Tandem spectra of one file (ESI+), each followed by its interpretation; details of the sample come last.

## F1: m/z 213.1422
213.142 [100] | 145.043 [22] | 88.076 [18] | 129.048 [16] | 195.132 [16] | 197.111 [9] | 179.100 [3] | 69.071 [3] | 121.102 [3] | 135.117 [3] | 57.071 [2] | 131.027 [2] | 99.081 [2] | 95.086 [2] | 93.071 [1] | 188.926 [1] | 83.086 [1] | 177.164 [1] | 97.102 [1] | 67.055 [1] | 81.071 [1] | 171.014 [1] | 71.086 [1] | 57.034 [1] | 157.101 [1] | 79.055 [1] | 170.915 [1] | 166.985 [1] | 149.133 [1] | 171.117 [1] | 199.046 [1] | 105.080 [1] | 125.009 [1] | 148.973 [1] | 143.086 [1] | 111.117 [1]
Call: Neutral losses: H2O to 195.132. By mass alone: 135.117 C10H15+, 121.102 C9H13+, 97.102 C7H13+, 95.086 C7H11+, 93.071 C7H9+, 83.086 C6H11+, 69.071 C5H9+, 57.071 C4H9+. Formula: undetermined. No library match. RT 676 s.

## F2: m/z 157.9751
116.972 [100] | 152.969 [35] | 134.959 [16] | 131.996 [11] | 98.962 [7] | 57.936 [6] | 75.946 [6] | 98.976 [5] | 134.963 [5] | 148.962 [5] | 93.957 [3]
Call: Reads as inorganic or metal-containing ion. RT 680 s.

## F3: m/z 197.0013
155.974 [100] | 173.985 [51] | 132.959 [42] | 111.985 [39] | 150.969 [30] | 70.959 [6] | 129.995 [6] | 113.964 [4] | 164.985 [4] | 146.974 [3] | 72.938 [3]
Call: Reads as inorganic or metal-containing ion. RT 679 s.

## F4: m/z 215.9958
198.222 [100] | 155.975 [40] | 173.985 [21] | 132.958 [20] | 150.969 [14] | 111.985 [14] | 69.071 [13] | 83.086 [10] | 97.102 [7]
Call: Neutral losses: C2H2O to 173.985, C2H4O2 to 155.975. Formula: undetermined. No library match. RT 681 s.

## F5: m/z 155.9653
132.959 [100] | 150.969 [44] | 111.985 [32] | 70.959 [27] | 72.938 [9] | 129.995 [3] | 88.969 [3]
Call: Reads as inorganic or metal-containing ion. RT 680 s.

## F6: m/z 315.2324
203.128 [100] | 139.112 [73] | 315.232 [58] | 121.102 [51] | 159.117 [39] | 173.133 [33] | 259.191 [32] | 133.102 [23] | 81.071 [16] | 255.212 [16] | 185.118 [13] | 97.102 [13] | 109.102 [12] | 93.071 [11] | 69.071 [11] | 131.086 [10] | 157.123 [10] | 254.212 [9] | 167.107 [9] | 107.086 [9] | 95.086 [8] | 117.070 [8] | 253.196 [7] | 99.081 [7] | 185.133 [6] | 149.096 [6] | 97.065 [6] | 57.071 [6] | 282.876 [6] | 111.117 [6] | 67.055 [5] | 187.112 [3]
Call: Ion formula C21H31O2+; adduct and structure open. RT 675 s.
Peak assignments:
  315.232 C21H31O2+ precursor
  255.212 C19H27+ (loss of C2H4O2)
  253.196 C19H25+ (loss of C2H6O2)
  185.133 C14H17+
  173.133 C13H17+
  167.107 C10H15O2+
  159.117 C12H15+
  157.123 C9H17O2+
  149.096 C10H13O+
  139.112 C9H15O+
  133.102 C10H13+
  131.086 C10H11+
  121.102 C9H13+
  117.070 C9H9+
  111.117 C8H15+
  109.102 C8H13+
  107.086 C8H11+
  99.081 C6H11O+
  97.102 C7H13+
  97.065 C6H9O+
  95.086 C7H11+
  93.071 C7H9+
  81.071 C6H9+
  69.071 C5H9+
  67.055 C5H7+
  57.071 C4H9+

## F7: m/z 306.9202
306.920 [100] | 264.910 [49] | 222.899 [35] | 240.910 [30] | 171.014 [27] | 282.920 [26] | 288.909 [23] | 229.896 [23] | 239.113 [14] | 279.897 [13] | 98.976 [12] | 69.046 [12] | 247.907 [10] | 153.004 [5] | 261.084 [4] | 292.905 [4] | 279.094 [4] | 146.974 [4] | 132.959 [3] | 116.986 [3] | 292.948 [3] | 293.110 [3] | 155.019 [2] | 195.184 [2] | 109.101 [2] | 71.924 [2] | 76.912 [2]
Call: Reads as inorganic or metal-containing ion. RT 677 s.

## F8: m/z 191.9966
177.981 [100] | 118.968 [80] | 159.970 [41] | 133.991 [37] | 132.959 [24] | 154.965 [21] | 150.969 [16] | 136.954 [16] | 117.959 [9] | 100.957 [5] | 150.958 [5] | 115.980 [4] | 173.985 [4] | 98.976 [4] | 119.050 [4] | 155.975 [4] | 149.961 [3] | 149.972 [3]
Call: Reads as inorganic or metal-containing ion. RT 678 s.

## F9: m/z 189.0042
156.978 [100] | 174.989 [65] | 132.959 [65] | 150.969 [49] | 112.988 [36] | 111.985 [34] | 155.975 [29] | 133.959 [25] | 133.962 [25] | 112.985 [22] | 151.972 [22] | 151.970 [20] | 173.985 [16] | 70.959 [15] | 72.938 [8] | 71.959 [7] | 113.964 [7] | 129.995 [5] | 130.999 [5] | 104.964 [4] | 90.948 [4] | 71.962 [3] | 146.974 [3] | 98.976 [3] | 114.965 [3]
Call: Reads as inorganic or metal-containing ion. RT 679 s.

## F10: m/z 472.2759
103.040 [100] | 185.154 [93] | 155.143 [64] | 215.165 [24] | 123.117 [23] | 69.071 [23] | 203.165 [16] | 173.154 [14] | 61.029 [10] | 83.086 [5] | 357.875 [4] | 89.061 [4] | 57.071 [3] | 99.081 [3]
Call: C20H42NO11+; most likely C20H38O11 as [M+NH4]+. No structure assigned. RT 675 s.
Peak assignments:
  215.165 C12H23O3+
  203.165 C11H23O3+
  185.154 C11H21O2+
  173.154 C10H21O2+
  155.143 C10H19O+
  123.117 C9H15+
  103.040 C4H7O3+
  83.086 C6H11+
  69.071 C5H9+
  61.029 C2H5O2+

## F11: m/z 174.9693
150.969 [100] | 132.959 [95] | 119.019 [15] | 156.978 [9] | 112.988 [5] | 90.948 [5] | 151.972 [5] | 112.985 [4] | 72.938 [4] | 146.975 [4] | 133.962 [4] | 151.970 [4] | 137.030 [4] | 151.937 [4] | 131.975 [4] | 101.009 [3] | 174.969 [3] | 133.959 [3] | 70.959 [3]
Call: Reads as inorganic or metal-containing ion. RT 680 s.

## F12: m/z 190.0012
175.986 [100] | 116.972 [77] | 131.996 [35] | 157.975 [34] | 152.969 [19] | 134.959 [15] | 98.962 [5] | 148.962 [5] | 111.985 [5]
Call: Reads as inorganic or metal-containing ion. RT 679 s.

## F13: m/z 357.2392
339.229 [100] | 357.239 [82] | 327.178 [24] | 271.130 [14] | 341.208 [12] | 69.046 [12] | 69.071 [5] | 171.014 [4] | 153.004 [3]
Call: Neutral losses: H2O to 339.229. Ranked ion formulas (unconfirmed): C18H33N2O5+ 0.92. The first would be C18H32N2O5 as [M+H]+. Assuming C18H33N2O5+: fragments: 341.208 C17H29N2O5+, 339.229 C18H31N2O4+, 271.130 C12H19N2O5+, 69.071 C5H9+, 69.046 C3H5N2+. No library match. RT 676 s.

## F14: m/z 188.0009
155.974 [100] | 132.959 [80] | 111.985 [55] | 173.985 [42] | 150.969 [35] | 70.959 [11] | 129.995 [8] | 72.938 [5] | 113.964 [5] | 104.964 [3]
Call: Reads as inorganic or metal-containing ion. RT 677 s.

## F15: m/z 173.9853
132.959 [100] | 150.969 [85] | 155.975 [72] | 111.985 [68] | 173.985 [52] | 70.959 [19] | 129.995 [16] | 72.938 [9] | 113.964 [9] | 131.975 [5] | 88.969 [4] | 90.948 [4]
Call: Reads as inorganic or metal-containing ion. RT 677 s.

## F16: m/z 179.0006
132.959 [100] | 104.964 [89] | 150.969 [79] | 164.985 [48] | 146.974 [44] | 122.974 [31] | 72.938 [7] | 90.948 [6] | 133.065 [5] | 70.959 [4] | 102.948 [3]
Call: Reads as inorganic or metal-containing ion. RT 680 s.

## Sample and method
Instrument: Q Exactive
Run type: blank
Study: Tiny Earth JGI strains Batch 1
Repository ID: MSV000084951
